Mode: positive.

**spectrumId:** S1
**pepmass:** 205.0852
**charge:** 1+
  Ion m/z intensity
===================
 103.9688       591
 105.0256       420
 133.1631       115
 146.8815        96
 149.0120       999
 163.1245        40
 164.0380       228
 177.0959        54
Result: Tentative composition C12H13O3+. A better scan would help confirm this. Much of the strong signal is not assigned to this ion. RT 1788 s.

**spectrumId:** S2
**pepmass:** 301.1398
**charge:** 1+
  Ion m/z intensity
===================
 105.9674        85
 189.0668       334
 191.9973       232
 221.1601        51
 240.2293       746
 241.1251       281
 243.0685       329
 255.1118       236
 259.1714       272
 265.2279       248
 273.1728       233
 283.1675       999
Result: Tentative composition C16H22NaO4+. A better scan would help confirm this. RT 1792 s.

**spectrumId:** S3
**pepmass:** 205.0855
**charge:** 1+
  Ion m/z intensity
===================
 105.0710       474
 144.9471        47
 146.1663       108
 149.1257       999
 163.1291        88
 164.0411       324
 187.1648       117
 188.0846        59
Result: Tentative composition C12H13O3+. A better scan would help confirm this. Much of the strong signal is not assigned to this ion. RT 1797 s.

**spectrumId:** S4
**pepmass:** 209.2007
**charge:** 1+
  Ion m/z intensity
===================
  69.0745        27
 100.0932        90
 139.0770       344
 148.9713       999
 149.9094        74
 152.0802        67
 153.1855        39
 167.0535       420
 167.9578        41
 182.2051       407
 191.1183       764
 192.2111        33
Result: Tentative composition C13H25N2+. A better scan would help confirm this. Much of the strong signal is not assigned to this ion. RT 1798 s.

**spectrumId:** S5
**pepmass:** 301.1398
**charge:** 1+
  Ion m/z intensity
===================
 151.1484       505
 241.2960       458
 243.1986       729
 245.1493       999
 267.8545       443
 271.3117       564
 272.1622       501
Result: Tentative composition C16H22NaO4+. A better scan would help confirm this. RT 1801 s.

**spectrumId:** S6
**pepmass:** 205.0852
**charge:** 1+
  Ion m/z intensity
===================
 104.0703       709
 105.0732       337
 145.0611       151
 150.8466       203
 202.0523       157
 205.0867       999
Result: Tentative composition C12H13O3+. A better scan would help confirm this. RT 1806 s.

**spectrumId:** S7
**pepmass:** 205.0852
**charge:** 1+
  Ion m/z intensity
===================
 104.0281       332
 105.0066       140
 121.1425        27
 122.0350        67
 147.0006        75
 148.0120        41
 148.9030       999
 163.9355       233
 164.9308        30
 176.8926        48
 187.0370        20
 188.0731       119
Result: Tentative composition C12H13O3+. A better scan would help confirm this. Much of the strong signal is not assigned to this ion. RT 1807 s.

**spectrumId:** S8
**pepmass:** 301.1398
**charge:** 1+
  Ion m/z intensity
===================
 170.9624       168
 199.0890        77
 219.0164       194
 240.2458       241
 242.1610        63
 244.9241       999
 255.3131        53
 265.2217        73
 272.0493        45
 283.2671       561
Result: Tentative composition C16H22NaO4+. A better scan would help confirm this. RT 1811 s.

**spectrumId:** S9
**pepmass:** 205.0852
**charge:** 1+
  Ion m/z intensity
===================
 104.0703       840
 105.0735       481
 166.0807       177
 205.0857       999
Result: Tentative composition C12H13O3+. A better scan would help confirm this. RT 1815 s.

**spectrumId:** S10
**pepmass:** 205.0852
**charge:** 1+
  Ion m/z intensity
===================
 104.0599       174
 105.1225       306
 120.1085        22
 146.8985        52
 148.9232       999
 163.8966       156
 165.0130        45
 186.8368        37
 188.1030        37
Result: Tentative composition C12H13O3+. A better scan would help confirm this. Much of the strong signal is not assigned to this ion. RT 1816 s.

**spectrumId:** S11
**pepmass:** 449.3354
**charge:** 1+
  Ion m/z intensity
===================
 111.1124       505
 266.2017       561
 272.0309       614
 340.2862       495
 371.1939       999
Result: Tentative composition C26H45N2O4+. A better scan would help confirm this. RT 1817 s.

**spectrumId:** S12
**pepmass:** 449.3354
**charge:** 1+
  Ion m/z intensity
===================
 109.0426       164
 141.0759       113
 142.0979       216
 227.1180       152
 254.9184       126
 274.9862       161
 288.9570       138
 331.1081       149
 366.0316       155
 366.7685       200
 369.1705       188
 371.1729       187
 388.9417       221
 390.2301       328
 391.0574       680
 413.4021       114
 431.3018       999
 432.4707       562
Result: Tentative composition C26H45N2O4+. A better scan would help confirm this. RT 1818 s.

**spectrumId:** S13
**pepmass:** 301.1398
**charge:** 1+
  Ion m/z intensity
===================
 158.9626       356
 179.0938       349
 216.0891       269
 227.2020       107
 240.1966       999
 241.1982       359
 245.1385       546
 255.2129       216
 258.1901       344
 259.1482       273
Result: Tentative composition C16H22NaO4+. A better scan would help confirm this. RT 1820 s.

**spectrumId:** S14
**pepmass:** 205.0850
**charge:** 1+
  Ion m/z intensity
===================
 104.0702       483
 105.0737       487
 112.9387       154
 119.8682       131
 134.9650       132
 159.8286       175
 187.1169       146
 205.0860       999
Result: Tentative composition C12H13O3+. A better scan would help confirm this. RT 1825 s.

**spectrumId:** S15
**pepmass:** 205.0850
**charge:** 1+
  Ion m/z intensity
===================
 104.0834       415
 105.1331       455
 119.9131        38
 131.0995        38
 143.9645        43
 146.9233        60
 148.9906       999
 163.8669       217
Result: Tentative composition C12H13O3+. A better scan would help confirm this. Much of the strong signal is not assigned to this ion. RT 1826 s.

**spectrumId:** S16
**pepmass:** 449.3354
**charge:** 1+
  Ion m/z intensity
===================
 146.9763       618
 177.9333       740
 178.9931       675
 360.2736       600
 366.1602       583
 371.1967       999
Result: Tentative composition C26H45N2O4+. A better scan would help confirm this. RT 1827 s.

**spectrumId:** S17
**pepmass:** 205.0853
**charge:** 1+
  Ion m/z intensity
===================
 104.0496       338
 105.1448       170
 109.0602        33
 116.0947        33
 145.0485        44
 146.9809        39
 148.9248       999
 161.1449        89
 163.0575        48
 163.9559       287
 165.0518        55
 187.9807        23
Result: Tentative composition C12H13O3+. A better scan would help confirm this. Much of the strong signal is not assigned to this ion. RT 1835 s.

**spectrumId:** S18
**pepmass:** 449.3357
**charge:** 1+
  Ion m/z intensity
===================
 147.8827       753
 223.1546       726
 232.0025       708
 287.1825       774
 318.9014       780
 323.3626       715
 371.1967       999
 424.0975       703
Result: Tentative composition C26H45N2O4+. A better scan would help confirm this. RT 1836 s.

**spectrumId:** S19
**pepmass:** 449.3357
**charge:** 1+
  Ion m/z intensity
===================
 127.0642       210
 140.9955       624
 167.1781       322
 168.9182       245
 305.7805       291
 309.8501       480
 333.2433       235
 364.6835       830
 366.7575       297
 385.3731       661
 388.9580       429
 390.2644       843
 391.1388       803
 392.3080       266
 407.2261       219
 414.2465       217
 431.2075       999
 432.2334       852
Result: Precursor loses C3H9N to 390.2644. Fragments with one fitting formula: 167.1781 C12H23+. RT 1837 s.

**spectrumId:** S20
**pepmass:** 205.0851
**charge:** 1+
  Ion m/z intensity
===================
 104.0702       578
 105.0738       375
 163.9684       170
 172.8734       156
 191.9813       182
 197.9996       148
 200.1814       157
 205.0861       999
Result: Tentative composition C12H13O3+. A better scan would help confirm this. RT 1844 s.

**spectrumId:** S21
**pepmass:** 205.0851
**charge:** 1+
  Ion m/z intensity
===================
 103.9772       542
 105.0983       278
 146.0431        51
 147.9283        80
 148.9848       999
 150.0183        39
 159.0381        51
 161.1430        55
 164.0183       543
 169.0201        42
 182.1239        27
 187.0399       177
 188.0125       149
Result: Tentative composition C12H13O3+. A better scan would help confirm this. Much of the strong signal is not assigned to this ion. RT 1844 s.

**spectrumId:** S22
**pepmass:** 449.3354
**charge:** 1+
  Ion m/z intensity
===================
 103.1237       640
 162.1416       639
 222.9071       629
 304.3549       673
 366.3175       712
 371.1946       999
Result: Tentative composition C26H45N2O4+. A better scan would help confirm this. RT 1846 s.

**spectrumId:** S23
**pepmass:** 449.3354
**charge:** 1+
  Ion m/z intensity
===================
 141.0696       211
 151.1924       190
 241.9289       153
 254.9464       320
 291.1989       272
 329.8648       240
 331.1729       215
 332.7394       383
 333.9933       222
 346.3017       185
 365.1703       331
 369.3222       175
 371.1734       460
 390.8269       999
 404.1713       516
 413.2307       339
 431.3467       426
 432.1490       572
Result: Fragments with one fitting formula: 141.0696 C11H9+. RT 1847 s.

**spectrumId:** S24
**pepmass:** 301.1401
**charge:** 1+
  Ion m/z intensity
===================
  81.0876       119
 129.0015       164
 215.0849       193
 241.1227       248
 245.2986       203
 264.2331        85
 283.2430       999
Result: Tentative composition C16H22NaO4+. A better scan would help confirm this. RT 1848 s.

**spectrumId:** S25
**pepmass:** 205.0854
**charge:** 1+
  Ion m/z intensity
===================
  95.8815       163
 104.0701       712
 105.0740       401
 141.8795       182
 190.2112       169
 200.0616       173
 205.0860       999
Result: Tentative composition C12H13O3+. A better scan would help confirm this. RT 1853 s.

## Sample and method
Mass spectrometer: LTQ Velos ETD
Study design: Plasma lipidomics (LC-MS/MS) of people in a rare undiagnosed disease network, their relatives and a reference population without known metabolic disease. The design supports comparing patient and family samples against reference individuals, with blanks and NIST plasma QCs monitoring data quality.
Method: LC-MS/MS lipidomics positive mode
Run type: blank
Title: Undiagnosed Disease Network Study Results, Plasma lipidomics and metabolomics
